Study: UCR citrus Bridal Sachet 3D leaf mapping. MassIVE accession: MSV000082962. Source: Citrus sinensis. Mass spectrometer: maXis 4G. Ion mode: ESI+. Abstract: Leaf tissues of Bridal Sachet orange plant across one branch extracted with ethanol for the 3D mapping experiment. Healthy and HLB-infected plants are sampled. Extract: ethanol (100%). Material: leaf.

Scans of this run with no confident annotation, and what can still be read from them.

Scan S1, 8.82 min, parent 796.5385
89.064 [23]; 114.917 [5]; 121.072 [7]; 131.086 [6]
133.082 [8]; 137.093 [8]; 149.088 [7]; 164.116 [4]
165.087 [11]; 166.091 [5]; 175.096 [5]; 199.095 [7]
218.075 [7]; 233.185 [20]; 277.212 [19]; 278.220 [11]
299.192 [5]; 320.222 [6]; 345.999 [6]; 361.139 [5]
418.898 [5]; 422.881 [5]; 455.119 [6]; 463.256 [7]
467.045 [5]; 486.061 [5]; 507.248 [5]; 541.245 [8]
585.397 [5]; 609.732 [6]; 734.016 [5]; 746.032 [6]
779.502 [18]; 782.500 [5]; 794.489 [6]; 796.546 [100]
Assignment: Tentative composition C40H78NO14+. A better scan would help confirm this.

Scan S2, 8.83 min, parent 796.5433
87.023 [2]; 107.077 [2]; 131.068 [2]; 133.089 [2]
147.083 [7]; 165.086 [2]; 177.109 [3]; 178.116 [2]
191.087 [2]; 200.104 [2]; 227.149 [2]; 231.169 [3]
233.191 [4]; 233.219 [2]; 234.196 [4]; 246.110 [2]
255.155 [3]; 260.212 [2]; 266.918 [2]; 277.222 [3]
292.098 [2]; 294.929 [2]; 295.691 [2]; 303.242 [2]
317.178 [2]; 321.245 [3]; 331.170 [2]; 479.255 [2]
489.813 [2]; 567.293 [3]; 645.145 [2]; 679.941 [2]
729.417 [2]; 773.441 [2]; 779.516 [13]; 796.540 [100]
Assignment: Tentative composition C40H78NO14+. A better scan would help confirm this.

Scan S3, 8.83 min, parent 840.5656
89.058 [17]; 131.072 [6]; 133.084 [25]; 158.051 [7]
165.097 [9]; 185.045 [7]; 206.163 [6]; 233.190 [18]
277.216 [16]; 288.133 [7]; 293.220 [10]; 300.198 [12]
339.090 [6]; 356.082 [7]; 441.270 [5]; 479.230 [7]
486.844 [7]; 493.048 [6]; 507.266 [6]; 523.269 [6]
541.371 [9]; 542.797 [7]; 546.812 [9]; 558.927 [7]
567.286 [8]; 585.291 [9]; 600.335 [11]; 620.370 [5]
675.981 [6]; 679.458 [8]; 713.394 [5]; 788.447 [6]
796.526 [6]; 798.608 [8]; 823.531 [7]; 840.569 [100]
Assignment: Tentative composition C42H82NO15+. The call may need more than this one scan.
Peak formulas, by exact mass: m/z 840.569 C42H82NO15+ (precursor); m/z 823.531 C42H79O15+ (NH3 lost); m/z 679.458 C35H67O12+; m/z 523.269 C24H43O12+; m/z 479.230 C18H39O14+; m/z 441.270 C20H41O10+; m/z 356.082 C11H18NO12+; m/z 339.090 C12H19O11+; m/z 300.198 C19H26NO2+; m/z 277.216 C18H29O2+; m/z 233.190 C16H25O+; m/z 185.045 C8H9O5+; m/z 133.084 C6H13O3+; m/z 89.058 C4H9O2+

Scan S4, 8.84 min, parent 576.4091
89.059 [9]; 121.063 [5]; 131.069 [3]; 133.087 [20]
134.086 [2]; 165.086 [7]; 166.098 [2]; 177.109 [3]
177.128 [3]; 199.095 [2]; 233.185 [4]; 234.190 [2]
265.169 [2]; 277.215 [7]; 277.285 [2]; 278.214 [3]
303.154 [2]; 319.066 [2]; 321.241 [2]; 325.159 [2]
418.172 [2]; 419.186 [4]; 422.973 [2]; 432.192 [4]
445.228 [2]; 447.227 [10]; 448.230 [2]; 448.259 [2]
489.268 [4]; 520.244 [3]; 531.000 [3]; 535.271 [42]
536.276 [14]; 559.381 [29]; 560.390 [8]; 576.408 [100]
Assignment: Composition C30H58NO9+; not identified further. A better scan would help confirm this.

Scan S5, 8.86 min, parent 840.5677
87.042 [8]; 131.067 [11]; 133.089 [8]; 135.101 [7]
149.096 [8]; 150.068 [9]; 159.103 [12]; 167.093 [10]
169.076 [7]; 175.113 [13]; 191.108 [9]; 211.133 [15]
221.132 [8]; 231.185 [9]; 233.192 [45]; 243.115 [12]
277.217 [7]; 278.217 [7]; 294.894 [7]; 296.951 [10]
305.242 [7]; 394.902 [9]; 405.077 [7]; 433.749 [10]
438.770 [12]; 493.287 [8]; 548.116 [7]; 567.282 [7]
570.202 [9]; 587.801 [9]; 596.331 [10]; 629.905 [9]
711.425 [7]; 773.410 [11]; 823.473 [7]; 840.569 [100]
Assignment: Tentative composition C42H82NO15+. The call may need more than this one scan.

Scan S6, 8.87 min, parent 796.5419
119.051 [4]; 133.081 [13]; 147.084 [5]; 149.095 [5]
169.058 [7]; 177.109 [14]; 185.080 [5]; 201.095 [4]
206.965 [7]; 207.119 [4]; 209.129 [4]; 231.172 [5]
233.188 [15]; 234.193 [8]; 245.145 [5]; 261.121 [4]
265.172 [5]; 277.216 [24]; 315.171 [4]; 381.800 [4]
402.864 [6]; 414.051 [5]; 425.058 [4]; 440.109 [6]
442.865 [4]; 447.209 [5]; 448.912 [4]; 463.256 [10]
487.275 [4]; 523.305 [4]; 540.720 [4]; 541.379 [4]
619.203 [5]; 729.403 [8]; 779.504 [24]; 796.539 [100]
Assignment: Tentative composition C40H78NO14+. A better scan would help confirm this.

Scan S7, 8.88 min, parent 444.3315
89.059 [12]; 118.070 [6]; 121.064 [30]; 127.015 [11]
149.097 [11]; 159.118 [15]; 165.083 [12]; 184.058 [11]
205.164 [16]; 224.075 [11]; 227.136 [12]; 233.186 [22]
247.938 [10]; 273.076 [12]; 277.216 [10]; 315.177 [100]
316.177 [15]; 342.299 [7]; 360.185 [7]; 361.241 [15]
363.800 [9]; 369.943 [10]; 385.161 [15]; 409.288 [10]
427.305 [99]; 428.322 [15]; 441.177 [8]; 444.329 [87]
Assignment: [M+NH4]+ of C24H42O6, probably CC(C)(C)CC(C)(C)c1ccc(OCCOCCOCCOCCOCCO)cc1. Likely class: Benzene and substituted derivatives. A better scan would help confirm this.
Ranked candidates for C24H42O6 [M+NH4]+: CC(C)(C)CC(C)(C)c1ccc(OCCOCCOCCOCCOCCO)cc1, p=0.72; something else, p=0.28
Peak formulas, by exact mass: m/z 444.329 C24H46NO6+ (precursor); m/z 427.305 C24H43O6+ (NH3 lost); m/z 342.299 C20H40NO3+; m/z 315.177 C16H27O6+ (*c1ccc(OCCOCCOCCOCCOCCO)cc1); m/z 149.097 C10H13O+; m/z 121.064 C8H9O+

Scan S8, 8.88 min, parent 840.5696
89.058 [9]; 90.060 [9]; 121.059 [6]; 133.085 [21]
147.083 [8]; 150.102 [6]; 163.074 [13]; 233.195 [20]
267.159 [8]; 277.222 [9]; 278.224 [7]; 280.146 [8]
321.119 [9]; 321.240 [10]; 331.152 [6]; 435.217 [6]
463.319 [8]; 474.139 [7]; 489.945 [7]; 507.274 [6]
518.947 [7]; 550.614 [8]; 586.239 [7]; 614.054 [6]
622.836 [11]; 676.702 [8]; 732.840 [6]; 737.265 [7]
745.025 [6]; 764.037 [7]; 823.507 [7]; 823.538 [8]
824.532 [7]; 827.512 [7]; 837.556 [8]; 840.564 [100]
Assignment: Tentative composition C42H82NO15+. The call may need more than this one scan.

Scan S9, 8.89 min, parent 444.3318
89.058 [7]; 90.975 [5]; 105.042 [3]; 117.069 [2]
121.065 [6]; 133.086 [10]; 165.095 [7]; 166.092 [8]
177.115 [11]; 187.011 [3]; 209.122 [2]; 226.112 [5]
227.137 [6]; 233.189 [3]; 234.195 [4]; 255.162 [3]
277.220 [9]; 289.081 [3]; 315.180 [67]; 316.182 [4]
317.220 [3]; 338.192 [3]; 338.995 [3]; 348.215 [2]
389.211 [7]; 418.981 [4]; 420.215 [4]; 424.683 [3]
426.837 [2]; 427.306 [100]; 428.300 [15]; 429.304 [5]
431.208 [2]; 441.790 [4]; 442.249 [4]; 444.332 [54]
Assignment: [M+NH4]+ of C24H42O6, probably CC(C)(C)CC(C)(C)c1ccc(OCCOCCOCCOCCOCCO)cc1. Likely class: Benzene and substituted derivatives. A better scan would help confirm this.
Ranked candidates for C24H42O6 [M+NH4]+: CC(C)(C)CC(C)(C)c1ccc(OCCOCCOCCOCCOCCO)cc1, p=0.72; something else, p=0.28
Peak formulas, by exact mass: m/z 444.332 C24H46NO6+ (precursor); m/z 428.300 C23H42NO6+ (CH4 lost); m/z 427.306 C24H43O6+ (NH3 lost); m/z 315.180 C16H27O6+ (*c1ccc(OCCOCCOCCOCCOCCO)cc1); m/z 121.065 C8H9O+

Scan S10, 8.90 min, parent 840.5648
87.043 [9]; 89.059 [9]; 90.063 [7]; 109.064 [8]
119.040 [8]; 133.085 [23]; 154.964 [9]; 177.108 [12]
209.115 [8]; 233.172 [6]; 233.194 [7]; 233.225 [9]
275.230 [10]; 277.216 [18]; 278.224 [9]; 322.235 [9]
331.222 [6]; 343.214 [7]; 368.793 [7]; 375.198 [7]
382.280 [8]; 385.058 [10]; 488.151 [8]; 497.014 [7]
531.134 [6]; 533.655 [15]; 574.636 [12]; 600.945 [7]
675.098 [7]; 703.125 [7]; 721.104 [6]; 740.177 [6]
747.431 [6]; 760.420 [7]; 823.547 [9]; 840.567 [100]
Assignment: Tentative composition C42H82NO15+. The call may need more than this one scan.

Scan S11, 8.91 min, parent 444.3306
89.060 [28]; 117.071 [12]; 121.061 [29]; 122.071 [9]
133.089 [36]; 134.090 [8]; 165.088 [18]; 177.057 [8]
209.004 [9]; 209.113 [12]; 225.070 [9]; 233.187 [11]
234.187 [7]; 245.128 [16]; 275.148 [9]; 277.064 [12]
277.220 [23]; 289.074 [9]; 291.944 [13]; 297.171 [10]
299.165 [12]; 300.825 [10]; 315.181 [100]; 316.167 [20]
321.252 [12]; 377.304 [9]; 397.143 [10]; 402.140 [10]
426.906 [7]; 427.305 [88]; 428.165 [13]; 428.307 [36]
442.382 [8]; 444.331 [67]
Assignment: Composition C24H46NO6+; not identified further. Likely class: Benzene and substituted derivatives. A better scan would help confirm this.
Peak formulas, by exact mass: m/z 444.331 C24H46NO6+ (precursor); m/z 427.305 C24H43O6+ (NH3 lost); m/z 315.181 C16H27O6+; m/z 275.148 C13H23O6+; m/z 234.187 C15H24NO+; m/z 233.187 C16H25O+

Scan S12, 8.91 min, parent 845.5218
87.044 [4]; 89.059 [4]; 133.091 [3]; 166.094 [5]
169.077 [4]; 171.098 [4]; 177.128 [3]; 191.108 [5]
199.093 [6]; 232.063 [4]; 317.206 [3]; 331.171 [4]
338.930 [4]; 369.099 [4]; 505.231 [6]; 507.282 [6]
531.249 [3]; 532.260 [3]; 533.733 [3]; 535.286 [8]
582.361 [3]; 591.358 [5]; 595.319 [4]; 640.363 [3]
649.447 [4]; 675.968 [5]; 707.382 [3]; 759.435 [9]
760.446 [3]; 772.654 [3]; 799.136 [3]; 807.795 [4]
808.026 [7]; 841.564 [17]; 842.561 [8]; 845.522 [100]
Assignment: Small ions: 89.059 C4H9O2+, 87.044 C4H7O2+. Possible markers: 89.059 (polyethylene glycol unit). No formula scored well. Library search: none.

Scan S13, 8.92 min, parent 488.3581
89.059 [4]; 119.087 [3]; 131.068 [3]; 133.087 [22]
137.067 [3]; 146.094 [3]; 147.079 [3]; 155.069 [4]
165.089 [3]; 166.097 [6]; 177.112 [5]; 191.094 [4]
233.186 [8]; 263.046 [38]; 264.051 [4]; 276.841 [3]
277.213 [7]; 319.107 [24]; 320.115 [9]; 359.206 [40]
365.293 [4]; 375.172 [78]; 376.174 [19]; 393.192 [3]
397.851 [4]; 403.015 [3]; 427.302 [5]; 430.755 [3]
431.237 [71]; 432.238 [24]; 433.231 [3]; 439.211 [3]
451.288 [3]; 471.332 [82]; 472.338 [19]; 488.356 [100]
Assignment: [M+NH4]+ of C26H46O7, probably CC(C)(C)CC(C)(C)c1ccc(OCCOCCOCCOCCOCCOCCO)cc1.

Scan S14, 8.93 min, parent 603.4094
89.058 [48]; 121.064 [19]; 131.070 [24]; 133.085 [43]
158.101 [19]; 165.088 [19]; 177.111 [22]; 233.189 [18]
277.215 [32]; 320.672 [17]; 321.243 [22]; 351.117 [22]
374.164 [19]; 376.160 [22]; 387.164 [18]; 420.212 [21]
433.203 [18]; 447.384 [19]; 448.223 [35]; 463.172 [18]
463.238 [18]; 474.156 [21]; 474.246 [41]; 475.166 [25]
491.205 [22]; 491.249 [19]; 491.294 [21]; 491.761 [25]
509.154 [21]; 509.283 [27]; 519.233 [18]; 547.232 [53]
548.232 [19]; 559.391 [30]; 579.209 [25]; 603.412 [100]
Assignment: Tentative composition C32H59O10+. Some main peaks are unassigned, so the spectrum may be mixed.

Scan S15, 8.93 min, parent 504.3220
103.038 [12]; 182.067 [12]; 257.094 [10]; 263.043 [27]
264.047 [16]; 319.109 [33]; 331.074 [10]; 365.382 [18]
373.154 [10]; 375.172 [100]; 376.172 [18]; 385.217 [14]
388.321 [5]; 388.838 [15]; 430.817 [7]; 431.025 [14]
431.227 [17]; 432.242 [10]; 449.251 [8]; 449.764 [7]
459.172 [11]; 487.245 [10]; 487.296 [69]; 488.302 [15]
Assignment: Tentative composition C31H42N3O3+. A better scan would help confirm this.
Peak formulas, by exact mass: m/z 487.296 C31H39N2O3+ (NH3 lost); m/z 385.217 C27H29O2+; m/z 375.172 C23H23N2O3+; m/z 319.109 C19H15N2O3+; m/z 103.038 C4H7O3+

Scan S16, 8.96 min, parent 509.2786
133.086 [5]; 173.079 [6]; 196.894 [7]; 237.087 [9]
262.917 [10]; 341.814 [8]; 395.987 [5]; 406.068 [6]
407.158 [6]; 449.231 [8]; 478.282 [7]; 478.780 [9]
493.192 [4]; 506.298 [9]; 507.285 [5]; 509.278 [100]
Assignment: Tentative composition C29H43NaO4P+. Another ion of the same compound would help confirm this.
